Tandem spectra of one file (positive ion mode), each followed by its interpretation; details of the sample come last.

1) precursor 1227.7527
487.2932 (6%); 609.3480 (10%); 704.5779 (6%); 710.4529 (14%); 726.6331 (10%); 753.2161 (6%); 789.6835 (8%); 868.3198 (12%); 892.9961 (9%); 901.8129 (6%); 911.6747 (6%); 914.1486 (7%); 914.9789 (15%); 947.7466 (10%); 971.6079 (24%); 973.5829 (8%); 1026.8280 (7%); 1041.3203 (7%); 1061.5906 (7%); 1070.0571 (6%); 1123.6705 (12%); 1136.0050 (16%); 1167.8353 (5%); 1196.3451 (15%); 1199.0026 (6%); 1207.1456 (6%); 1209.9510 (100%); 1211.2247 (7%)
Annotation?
Ion formula probably C60H111N2O23+. Another ion of the same compound would help confirm this. Some main peaks are unassigned, so the spectrum may be mixed. Retention time: 2835 s.

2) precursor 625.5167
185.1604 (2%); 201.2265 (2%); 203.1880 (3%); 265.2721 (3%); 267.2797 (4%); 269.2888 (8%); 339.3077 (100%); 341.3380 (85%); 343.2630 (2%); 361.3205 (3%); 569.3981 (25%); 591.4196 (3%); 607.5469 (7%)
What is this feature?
The ion is C41H69O4+. This scan alone may not settle the call. Some main peaks are unassigned, so the spectrum may be mixed. Retention time: 2836 s.

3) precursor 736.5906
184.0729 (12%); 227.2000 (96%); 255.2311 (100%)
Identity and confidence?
Ion C40H82NO10+, likely [M+NH4]+ of C40H78O10; structure open. This scan alone may not settle the call. Retention time: 2838 s.
Assigned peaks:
  m/z 184.0729 C9H12O4+•
  m/z 227.2000 C14H27O2+
  m/z 255.2311 C16H31O2+
Chance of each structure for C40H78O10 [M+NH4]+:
  CCCCCCCCCCCCCC(=O)OCCOCCOCCOCCOCCOCCOCCOC(=O)CCCCCCCCCCC (in silico) 14%
  other 86%

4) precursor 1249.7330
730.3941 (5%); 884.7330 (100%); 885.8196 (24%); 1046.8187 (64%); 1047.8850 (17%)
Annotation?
Ion formula probably C60H110N2NaO23+. This scan alone may not settle the call. Retention time: 2842 s.

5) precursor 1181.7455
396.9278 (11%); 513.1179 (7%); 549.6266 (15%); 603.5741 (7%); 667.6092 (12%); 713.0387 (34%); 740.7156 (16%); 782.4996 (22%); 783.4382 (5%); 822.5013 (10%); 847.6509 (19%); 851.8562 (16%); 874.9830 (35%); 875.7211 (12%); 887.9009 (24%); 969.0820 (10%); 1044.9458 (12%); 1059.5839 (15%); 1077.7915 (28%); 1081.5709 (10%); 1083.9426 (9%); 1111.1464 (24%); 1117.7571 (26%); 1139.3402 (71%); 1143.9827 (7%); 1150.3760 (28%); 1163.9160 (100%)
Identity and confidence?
Ion formula probably C59H109N2O21+. This scan alone may not settle the call. Some main peaks are unassigned, so the spectrum may be mixed. Retention time: 2847 s.

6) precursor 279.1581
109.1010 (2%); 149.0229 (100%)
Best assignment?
Tentatively Dibutyl phthalate, CCCCOC(=O)c1ccccc1C(=O)OCCCC or a related isomer (C16H22O4, [M+H]+). Likely class: Benzene and substituted derivatives. Retention time: 2850 s.
Assigned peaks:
  m/z 149.0229 C8H5O3+ (C8H18O lost)
Chance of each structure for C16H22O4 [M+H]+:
  Dibutyl phthalate, CCCCOC(=O)c1ccccc1C(=O)OCCCC 52%
  Diisobutyl phthalate, CC(C)COC(=O)c1ccccc1C(=O)OCC(C)C 7%
  MEHP, CCCCC(CC)COC(=O)c1ccccc1C(=O)O 5%
  other 36%

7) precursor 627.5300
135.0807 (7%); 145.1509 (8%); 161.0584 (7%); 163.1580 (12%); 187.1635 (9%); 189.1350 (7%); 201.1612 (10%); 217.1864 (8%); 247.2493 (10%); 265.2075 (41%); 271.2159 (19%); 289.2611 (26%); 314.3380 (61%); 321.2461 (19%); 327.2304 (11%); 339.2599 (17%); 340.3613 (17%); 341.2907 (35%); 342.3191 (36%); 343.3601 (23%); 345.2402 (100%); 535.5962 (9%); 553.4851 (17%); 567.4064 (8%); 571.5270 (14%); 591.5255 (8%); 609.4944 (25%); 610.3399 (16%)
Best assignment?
The ion is C41H71O4+. This scan alone may not settle the call. Some main peaks are unassigned, so the spectrum may be mixed. Retention time: 2857 s.

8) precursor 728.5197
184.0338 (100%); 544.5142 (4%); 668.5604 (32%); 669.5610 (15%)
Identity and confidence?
Ion formula probably C40H75NO8P+. This scan alone may not settle the call. Retention time: 2870 s.

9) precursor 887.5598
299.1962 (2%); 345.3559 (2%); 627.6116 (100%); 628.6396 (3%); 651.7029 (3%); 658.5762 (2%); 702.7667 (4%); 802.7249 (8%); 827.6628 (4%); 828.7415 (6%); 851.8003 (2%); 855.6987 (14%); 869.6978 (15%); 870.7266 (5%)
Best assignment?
The ion is C47H84O13P+. This scan alone may not settle the call. Retention time: 2878 s.

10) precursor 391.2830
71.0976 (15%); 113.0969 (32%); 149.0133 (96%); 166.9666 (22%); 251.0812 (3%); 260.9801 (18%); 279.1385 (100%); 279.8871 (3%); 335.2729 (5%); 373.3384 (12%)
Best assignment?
Ion formula probably C24H39O4+. This scan alone may not settle the call. Some main peaks are unassigned, so the spectrum may be mixed. Retention time: 2883 s.

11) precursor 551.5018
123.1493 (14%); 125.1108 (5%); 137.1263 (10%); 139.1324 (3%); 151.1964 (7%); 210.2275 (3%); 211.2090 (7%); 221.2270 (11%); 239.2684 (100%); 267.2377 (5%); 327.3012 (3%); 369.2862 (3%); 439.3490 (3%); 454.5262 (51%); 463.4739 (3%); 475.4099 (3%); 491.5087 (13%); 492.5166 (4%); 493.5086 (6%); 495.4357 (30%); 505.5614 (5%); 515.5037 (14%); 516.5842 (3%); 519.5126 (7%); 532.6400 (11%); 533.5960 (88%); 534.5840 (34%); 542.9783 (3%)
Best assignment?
The ion is C35H67O4+. This scan alone may not settle the call. Retention time: 2885 s.

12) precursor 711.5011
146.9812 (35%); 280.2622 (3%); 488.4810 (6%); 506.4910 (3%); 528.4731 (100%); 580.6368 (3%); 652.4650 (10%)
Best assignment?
Tentative formulas, best first: C37H73N2NaO7P+ (94% of fragment height). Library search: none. Retention time: 2885 s.

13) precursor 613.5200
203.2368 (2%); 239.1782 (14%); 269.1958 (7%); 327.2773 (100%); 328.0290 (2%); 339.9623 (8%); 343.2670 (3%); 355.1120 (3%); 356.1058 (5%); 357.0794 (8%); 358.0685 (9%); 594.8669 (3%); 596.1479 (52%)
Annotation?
The ion is C40H69O4+. This scan alone may not settle the call. Some main peaks are unassigned, so the spectrum may be mixed. Retention time: 2896 s.

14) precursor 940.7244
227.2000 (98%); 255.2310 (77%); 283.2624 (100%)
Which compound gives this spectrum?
Tentatively CCCCCCCCCCCCCCCC(=O)OCCOCCOCCOCCOCCOCCOCCOCCOCCOCCOCCOC(=O)CCCCCCCCCCC or a related isomer (C50H98O14, [M+NH4]+). Likely class: Glycerolipids. Retention time: 2899 s.
Assigned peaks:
  m/z 227.2000 C14H27O2+
  m/z 255.2310 C16H31O2+
  m/z 283.2624 C18H35O2+
Chance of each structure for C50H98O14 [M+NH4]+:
  CCCCCCCCCCCCCCCC(=O)OCCOCCOCCOCCOCCOCCOCCOCCOCCOCCOCCOC(=O)CCCCCCCCCCC 39%
  other 61%

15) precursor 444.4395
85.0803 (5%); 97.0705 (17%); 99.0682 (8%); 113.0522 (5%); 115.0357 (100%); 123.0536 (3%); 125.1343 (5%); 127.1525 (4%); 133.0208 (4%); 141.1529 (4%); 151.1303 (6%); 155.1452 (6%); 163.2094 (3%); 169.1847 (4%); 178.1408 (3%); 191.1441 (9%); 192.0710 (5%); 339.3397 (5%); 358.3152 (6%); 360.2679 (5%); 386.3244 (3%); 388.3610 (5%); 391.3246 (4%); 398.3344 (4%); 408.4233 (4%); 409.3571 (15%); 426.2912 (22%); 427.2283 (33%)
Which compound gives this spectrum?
Ion formula probably C27H58NO3+. This scan alone may not settle the call. Some main peaks are unassigned, so the spectrum may be mixed. Retention time: 2902 s.

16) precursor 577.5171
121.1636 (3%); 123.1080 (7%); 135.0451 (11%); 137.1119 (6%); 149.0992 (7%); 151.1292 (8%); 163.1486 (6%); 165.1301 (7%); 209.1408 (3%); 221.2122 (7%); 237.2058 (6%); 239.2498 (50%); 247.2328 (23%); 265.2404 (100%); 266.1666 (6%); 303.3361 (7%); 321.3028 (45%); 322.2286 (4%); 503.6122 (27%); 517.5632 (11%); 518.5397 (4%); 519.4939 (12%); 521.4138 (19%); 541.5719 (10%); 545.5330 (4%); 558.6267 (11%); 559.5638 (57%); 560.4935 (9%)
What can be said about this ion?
Ion formula probably C37H69O4+. This scan alone may not settle the call. Retention time: 2905 s.

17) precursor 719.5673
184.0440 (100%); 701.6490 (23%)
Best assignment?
Tentative formulas, best first: C39H80N2O7P+ (55% of fragment height). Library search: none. Retention time: 2907 s.

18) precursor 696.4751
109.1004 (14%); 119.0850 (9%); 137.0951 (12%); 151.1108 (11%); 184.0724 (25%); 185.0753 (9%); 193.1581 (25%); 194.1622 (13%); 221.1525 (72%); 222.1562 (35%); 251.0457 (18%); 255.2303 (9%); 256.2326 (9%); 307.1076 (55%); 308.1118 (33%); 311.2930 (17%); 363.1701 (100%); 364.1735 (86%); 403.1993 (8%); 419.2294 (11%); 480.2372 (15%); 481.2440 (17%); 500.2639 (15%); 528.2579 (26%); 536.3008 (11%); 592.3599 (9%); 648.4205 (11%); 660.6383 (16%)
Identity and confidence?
Small ions: 119.0850 C9H11+, 109.1004 C8H13+. Formula: undetermined. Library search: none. Retention time: 2908 s.

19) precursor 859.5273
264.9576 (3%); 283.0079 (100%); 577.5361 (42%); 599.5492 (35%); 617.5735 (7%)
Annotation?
Ion formula probably C43H81NaO13P+. This scan alone may not settle the call. Retention time: 2921 s.
Assigned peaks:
  m/z 283.0079 C11H7O9+
  m/z 577.5361 C41H69O+

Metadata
Sample origin: Homo sapiens
Acquired on: LTQ Orbitrap Velos
Treatment: mock infection (control)
Material: primary lung fibroblasts
Time: 0 h
Method: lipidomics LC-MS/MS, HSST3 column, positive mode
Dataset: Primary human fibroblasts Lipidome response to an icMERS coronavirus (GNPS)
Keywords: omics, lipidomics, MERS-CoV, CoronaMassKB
